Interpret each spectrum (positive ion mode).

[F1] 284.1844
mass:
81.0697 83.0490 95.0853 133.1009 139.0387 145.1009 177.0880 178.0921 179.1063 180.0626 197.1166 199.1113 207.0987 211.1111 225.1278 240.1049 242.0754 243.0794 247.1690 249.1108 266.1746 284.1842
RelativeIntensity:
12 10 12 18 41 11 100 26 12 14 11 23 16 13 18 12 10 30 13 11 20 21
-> Ion C15H26NO4+, likely [M+NH4]+ of C15H22O4; structure open. Some main peaks are unassigned, so the spectrum may be mixed. It comes off at 242 s.

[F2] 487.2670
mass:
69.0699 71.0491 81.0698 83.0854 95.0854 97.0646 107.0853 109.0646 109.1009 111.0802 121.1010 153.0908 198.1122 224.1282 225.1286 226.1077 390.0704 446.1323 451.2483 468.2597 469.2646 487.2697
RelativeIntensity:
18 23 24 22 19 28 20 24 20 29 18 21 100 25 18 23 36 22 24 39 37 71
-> Low-mass fragments fit 153.0908 C9H13O2+, 121.1010 C9H13+, 111.0802 C7H11O+, 109.1009 C8H13+, 109.0646 C7H9O+, 107.0853 C8H11+, 97.0646 C6H9O+, 95.0854 C7H11+, 83.0854 C6H11+, 81.0698 C6H9+, 71.0491 C4H7O+, 69.0699 C5H9+. No formula scored well. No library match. It comes off at 242 s.

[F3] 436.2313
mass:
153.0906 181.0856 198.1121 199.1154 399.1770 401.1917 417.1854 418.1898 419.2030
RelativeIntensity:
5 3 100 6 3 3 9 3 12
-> Tentative formulas, best first: C18H39KNO8+, score 0.65. Under C18H39KNO8+: assigned ions: 419.2030 C18H36KO8+, 198.1121 C10H16NO3+, 153.0906 C9H13O2+. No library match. It comes off at 242 s.

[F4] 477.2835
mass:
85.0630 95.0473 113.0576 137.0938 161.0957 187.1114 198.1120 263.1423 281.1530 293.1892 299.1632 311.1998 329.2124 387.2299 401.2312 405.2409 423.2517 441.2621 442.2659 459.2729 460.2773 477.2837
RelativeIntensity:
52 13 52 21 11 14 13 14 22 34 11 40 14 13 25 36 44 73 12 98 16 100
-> Ion C27H41O7+, likely [M+H]+ of C27H40O7; structure open. (p = 0.78). It comes off at 243 s.
Fragment ions: 477.2837 C27H41O7+ (precursor) | 459.2729 C27H39O6+ | 441.2621 C27H37O5+ | 423.2517 C27H35O4+ | 405.2409 C27H33O3+ | 401.2312 C24H33O5+ | 387.2299 C27H31O2+ | 311.1998 C21H27O2+ | 299.1632 C19H23O3+ | 187.1114 C13H15O+ | 161.0957 C11H13O+

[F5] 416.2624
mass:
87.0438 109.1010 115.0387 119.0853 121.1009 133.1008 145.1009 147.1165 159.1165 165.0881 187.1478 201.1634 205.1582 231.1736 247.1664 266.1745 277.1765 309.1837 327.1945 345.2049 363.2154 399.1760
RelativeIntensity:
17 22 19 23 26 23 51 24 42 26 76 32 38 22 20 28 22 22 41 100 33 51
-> Best ion formula, uncertain: C21H38NO7+. (p = 0.81). It comes off at 243 s.
Fragment ions: 363.2154 C21H31O5+ | 345.2049 C21H29O4+ | 327.1945 C21H27O3+ | 266.1745 C15H24NO3+ | 205.1582 C14H21O+ | 201.1634 C15H21+ | 187.1478 C14H19+ | 159.1165 C12H15+ | 147.1165 C11H15+ | 145.1009 C11H13+ | 133.1008 C10H13+ | 121.1009 C9H13+ | 119.0853 C9H11+ | 115.0387 C5H7O3+ | 109.1010 C8H13+ | 87.0438 C4H7O2+

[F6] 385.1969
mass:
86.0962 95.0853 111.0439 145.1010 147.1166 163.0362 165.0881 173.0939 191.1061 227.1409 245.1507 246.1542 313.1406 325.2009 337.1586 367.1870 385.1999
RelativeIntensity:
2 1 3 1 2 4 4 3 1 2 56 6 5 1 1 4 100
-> Ion C21H30NaO5+, likely [M+Na]+ of C21H30O5; structure open. (p = 0.81). It comes off at 243 s.
Fragment ions: 385.1999 C21H30NaO5+ (precursor) | 367.1870 C21H28NaO4+ | 313.1406 C17H22NaO4+ | 245.1507 C14H22NaO2+ | 173.0939 C10H14NaO+ | 165.0881 C8H14NaO2+ | 163.0362 C7H8NaO3+ | 147.1166 C11H15+ | 111.0439 C6H7O2+
Ranked candidates for C21H30O5 [M+Na]+: Talarolutin A, CC1CC(=O)C2=C(O1)OC1(C)CCC3C(C)(C)C(O)CC(=O)C3(C)C1C2, p=0.09 | CC1CC(=O)C2=C(O1)OC1(C)CCC3(O)C(C)(C)CCC(=O)C3(C)C1C2, p=0.06 | other, p=0.85

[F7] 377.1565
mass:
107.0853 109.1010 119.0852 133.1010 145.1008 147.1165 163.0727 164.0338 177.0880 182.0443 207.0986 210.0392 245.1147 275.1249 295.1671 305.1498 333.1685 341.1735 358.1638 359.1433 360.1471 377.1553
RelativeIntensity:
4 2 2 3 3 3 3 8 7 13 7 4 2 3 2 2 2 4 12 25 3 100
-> Ion formula C18H26NaO7+; adduct and structure open. A better scan would help confirm this. It comes off at 244 s.

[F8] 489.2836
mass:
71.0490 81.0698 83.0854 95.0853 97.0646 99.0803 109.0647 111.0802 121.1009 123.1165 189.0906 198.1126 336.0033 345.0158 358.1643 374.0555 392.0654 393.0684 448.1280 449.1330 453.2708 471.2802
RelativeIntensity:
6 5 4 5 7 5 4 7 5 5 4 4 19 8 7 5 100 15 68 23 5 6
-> Ion formula C28H41O7+; adduct and structure open. A better scan would help confirm this. Some main peaks are unassigned, so the spectrum may be mixed. It comes off at 244 s.

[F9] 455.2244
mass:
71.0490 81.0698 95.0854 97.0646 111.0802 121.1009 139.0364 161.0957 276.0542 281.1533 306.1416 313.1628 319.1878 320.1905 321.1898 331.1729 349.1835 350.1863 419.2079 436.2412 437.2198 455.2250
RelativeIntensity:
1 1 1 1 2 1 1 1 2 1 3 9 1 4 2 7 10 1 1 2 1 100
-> Best ion formula, uncertain: C21H36NaO9+. Another ion of the same compound would help confirm this. (p = 0.62). It comes off at 245 s.
Fragment ions: 455.2250 C21H36NaO9+ (precursor) | 349.1835 C14H30NaO8+ | 331.1729 C14H28NaO7+ | 321.1898 C15H29O7+ | 319.1878 C17H28NaO4+ | 313.1628 C16H25O6+ | 281.1533 C19H21O2+ | 161.0957 C11H13O+ | 139.0364 C5H8NaO3+ | 121.1009 C9H13+ | 111.0802 C7H11O+ | 97.0646 C6H9O+ | 95.0854 C7H11+ | 81.0698 C6H9+ | 71.0490 C4H7O+

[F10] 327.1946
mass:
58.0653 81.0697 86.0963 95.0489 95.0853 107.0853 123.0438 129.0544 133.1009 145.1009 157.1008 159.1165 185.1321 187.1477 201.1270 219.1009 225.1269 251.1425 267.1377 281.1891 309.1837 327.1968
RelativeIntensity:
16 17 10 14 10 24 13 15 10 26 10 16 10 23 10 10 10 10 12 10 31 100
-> Losses from the precursor: H2O to 309.1837, CH2O2 to 281.1891. Low-mass fragments fit 159.1165 C12H15+, 157.1008 C12H13+, 145.1009 C11H13+, 133.1009 C10H13+, 129.0544 C6H9O3+, 123.0438 C7H7O2+, 107.0853 C8H11+, 95.0853 C7H11+, 95.0489 C6H7O+, 86.0963 C5H12N+, 81.0697 C6H9+, 58.0653 C3H8N+. No formula scored well. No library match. It comes off at 245 s.

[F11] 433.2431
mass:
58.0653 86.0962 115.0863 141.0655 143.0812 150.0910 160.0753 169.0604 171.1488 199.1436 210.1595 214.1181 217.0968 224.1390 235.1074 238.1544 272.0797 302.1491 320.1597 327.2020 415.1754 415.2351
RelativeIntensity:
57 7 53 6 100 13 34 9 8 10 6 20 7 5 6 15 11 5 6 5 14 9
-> [M+H]+ of C22H32N4O5; a weak lead is CC(C)CC1NC(=O)C(C)N(C)C(=O)CNC(=O)C(C(O)c2ccccc2)N(C)C1=O or something close to it. Likely class: Carboxylic acids and derivatives. (p = 0.52). It comes off at 246 s.
Fragment ions: 327.2020 C15H27N4O4+ | 320.1597 C16H22N3O4+ | 302.1491 C16H20N3O3+ | 238.1544 C12H20N3O2+ | 235.1074 C12H15N2O3+ | 224.1390 C11H18N3O2+ | 217.0968 C12H13N2O2+ | 214.1181 C9H16N3O3+ | 210.1595 C11H20N3O+ | 199.1436 C10H19N2O2+ | 171.1488 C9H19N2O+ | 169.0604 C7H9N2O3+ | 160.0753 C10H10NO+ | 150.0910 C9H12NO+ | 143.0812 C6H11N2O2+ | 141.0655 C6H9N2O2+ | 115.0863 C5H11N2O+ | 86.0962 C5H12N+ | 58.0653 C3H8N+
Ranked candidates for C22H32N4O5 [M+H]+: CC(C)CC1NC(=O)C(C)N(C)C(=O)CNC(=O)C(C(O)c2ccccc2)N(C)C1=O, p=0.35 | other, p=0.65

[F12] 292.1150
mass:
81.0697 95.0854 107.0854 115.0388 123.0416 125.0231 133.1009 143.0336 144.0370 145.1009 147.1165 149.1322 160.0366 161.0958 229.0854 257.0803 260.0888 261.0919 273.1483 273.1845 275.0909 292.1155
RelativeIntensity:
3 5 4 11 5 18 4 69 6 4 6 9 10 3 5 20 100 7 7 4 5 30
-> Ion C13H19NNaO5+, likely [M+Na]+ of C13H19NO5; structure open. A better scan would help confirm this. (p = 0.76). It comes off at 246 s.
Fragment ions: 292.1155 C13H19NNaO5+ (precursor) | 260.0888 C12H15NNaO4+ | 160.0366 C7H7NNaO2+ | 149.1322 C11H17+ | 147.1165 C11H15+ | 145.1009 C11H13+ | 143.0336 C6H7O4+ | 125.0231 C6H5O3+ | 123.0416 C5H8NaO2+ | 115.0388 C5H7O3+ | 95.0854 C7H11+

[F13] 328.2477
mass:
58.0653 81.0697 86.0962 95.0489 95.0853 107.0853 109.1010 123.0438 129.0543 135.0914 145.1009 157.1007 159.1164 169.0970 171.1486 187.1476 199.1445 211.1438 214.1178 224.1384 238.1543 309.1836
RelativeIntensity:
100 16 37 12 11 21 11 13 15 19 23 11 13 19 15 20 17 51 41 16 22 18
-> Ion formula C18H34NO4+; adduct and structure open. A better scan would help confirm this. (p = 0.97). It comes off at 246 s.
Fragment ions: 159.1164 C12H15+ | 157.1007 C12H13+ | 145.1009 C11H13+ | 129.0543 C6H9O3+ | 123.0438 C7H7O2+ | 109.1010 C8H13+ | 107.0853 C8H11+ | 95.0853 C7H11+ | 95.0489 C6H7O+ | 81.0697 C6H9+

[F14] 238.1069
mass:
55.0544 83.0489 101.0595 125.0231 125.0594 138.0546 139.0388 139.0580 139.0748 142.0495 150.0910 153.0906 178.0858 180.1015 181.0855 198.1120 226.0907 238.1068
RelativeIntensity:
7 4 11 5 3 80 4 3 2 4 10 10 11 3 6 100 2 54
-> Ion C12H16NO4+, likely [M]+ of C12H16NO4; structure open. (p = 0.79). It comes off at 247 s.
Fragment ions: 238.1068 C12H16NO4+ (precursor) | 181.0855 C10H13O3+ | 178.0858 C10H12NO2+ | 153.0906 C9H13O2+ | 150.0910 C9H12NO+ | 139.0388 C7H7O3+ | 138.0546 C7H8NO2+ | 125.0231 C6H5O3+ | 101.0595 C5H9O2+ | 55.0544 C4H7+
Ranked candidates for C12H16NO4 [M]+: COC(=O)c1ccc[n+](CCCCC(=O)O)c1 (in silico), p=0.12 | other, p=0.88

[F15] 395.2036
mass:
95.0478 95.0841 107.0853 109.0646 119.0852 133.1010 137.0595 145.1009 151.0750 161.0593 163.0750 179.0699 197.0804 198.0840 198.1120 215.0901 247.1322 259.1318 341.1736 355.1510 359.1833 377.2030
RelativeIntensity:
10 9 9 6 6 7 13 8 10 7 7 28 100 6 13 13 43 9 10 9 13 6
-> Best ion formula, uncertain: C21H31O7+. A better scan would help confirm this. (p = 0.70). It comes off at 247 s.
Fragment ions: 359.1833 C21H27O5+ | 341.1736 C21H25O4+ | 259.1318 C16H19O3+ | 247.1322 C15H19O3+ | 215.0901 C10H15O5+ | 197.0804 C10H13O4+ | 179.0699 C10H11O3+ | 163.0750 C10H11O2+ | 161.0593 C10H9O2+ | 151.0750 C9H11O2+ | 145.1009 C11H13+ | 137.0595 C8H9O2+ | 133.1010 C10H13+ | 119.0852 C9H11+ | 109.0646 C7H9O+ | 107.0853 C8H11+
Ranked candidates for C21H30O7 [M+H]+: Emerone C, Cc1oc(=O)c2c(c1C)OC1(C)C(C2)C(C)C(C)(O)OC1C(O)C(=O)C(C)C, p=0.24 | other, p=0.76

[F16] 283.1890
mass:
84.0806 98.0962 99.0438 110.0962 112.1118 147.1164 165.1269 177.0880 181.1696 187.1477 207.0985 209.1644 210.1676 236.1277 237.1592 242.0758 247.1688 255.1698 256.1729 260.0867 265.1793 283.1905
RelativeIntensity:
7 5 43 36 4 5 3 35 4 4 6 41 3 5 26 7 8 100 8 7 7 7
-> Ion formula C16H27O4+; adduct and structure open. A better scan would help confirm this. Some main peaks are unassigned, so the spectrum may be mixed. It comes off at 248 s.

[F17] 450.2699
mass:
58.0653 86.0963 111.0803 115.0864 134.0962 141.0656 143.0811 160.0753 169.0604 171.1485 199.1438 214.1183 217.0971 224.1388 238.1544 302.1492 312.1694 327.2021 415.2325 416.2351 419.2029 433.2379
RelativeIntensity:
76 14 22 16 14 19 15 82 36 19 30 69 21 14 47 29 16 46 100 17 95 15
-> [M+NH4]+ of C22H32N4O5; a weak lead is CC(C)CC1NC(=O)C(C)N(C)C(=O)CNC(=O)C(C(O)c2ccccc2)N(C)C1=O or something close to it. Likely class: Carboxylic acids and derivatives. (p = 0.51). It comes off at 249 s.
Fragment ions: 415.2325 C22H31N4O4+ | 327.2021 C15H27N4O4+ | 302.1492 C16H20N3O3+ | 238.1544 C12H20N3O2+ | 224.1388 C11H18N3O2+ | 217.0971 C12H13N2O2+ | 214.1183 C9H16N3O3+ | 199.1438 C10H19N2O2+ | 171.1485 C9H19N2O+ | 169.0604 C7H9N2O3+ | 160.0753 C10H10NO+ | 143.0811 C6H11N2O2+ | 141.0656 C6H9N2O2+ | 134.0962 C9H12N+ | 115.0864 C5H11N2O+ | 111.0803 C7H11O+ | 86.0963 C5H12N+ | 58.0653 C3H8N+
Ranked candidates for C22H32N4O5 [M+NH4]+: CC(C)CC1NC(=O)C(C)N(C)C(=O)CNC(=O)C(C(O)c2ccccc2)N(C)C1=O, p=0.35 | other, p=0.65

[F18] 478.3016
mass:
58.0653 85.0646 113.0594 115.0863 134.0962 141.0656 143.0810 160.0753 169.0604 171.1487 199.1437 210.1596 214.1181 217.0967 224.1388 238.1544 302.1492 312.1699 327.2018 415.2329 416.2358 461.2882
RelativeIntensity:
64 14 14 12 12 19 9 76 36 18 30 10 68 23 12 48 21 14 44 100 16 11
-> Low-mass fragments fit 171.1487 C9H19N2O+, 169.0604 C7H9N2O3+, 143.0810 C6H11N2O2+, 141.0656 C6H9N2O2+, 134.0962 C9H12N+, 115.0863 C5H11N2O+, 113.0594 C6H9O2+, 85.0646 C5H9O+, 58.0653 C3H8N+. Tentative formulas, best first: C24H40N5O5+, score 0.21. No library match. It comes off at 249 s.

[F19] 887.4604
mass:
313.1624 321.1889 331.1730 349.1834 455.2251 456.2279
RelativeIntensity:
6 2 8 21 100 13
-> [2M+Na]+ of C22H32N4O5; a weak lead is CC(C)CC1NC(=O)C(C)N(C)C(=O)CNC(=O)C(C(O)c2ccccc2)N(C)C1=O or something close to it. Another ion of the same compound would help confirm this. (p = 0.51). It comes off at 249 s.

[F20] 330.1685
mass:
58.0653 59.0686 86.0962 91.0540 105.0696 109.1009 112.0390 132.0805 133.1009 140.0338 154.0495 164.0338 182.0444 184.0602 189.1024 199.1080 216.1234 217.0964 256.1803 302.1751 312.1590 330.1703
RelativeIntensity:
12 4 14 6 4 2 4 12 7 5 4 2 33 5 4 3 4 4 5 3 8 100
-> Ion formula C19H24NO4+; adduct and structure open. A better scan would help confirm this. (p = 0.95). It comes off at 250 s.
Fragment ions: 330.1703 C19H24NO4+ (precursor) | 312.1590 C19H22NO3+ | 302.1751 C18H24NO3+ | 216.1234 C10H18NO4+ | 184.0602 C8H10NO4+ | 182.0444 C8H8NO4+ | 164.0338 C8H6NO3+ | 154.0495 C7H8NO3+ | 140.0338 C6H6NO3+ | 133.1009 C10H13+ | 132.0805 C9H10N+ | 112.0390 C5H6NO2+ | 109.1009 C8H13+ | 105.0696 C8H9+ | 91.0540 C7H7+ | 86.0962 C5H12N+ | 58.0653 C3H8N+

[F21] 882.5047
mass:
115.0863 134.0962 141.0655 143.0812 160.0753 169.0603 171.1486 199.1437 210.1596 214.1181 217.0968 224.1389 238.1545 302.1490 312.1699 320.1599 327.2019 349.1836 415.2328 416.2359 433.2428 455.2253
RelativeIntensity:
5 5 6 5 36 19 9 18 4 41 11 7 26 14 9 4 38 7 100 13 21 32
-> [2M+NH4]+ of C22H32N4O5; a weak lead is CC(C)CC1NC(=O)C(C)N(C)C(=O)CNC(=O)C(C(O)c2ccccc2)N(C)C1=O or something close to it. Another ion of the same compound would help confirm this. (p = 0.50). It comes off at 250 s.
Fragment ions: 327.2019 C15H27N4O4+ | 312.1699 C18H22N3O2+ | 302.1490 C16H20N3O3+ | 238.1545 C12H20N3O2+ | 224.1389 C11H18N3O2+ | 217.0968 C12H13N2O2+ | 214.1181 C9H16N3O3+ | 210.1596 C11H20N3O+ | 199.1437 C10H19N2O2+ | 171.1486 C9H19N2O+ | 169.0603 C7H9N2O3+ | 160.0753 C10H10NO+ | 143.0812 C6H11N2O2+ | 141.0655 C6H9N2O2+ | 134.0962 C9H12N+ | 115.0863 C5H11N2O+

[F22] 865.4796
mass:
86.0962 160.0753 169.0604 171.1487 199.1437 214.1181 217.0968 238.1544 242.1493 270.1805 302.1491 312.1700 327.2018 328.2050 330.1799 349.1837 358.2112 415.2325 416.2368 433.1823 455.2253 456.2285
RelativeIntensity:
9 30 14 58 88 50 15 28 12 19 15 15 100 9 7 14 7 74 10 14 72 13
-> Best ion formula, uncertain: C44H65N8O10+. (p = 0.56). It comes off at 250 s.
Fragment ions: 358.2112 C20H28N3O3+ | 330.1799 C18H24N3O3+ | 312.1700 C18H22N3O2+ | 302.1491 C16H20N3O3+ | 270.1805 C13H24N3O3+ | 242.1493 C11H20N3O3+ | 238.1544 C12H20N3O2+ | 217.0968 C12H13N2O2+ | 214.1181 C9H16N3O3+ | 199.1437 C10H19N2O2+ | 171.1487 C9H19N2O+ | 169.0604 C7H9N2O3+ | 160.0753 C10H10NO+ | 86.0962 C5H12N+

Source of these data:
Organism or sample type: Alternaria
Mass spectrometer: Q Exactive
Study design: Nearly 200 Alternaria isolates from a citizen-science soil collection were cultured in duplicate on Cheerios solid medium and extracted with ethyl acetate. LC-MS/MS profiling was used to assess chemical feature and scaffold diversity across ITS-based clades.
This injection: extract: ethyl acetate; time: 3 weeks; material: fungal culture extract; method: C18 reverse phase, positive ESI, Q Exactive
Title: Chemical and Genetic Fungal Diversity
Accession: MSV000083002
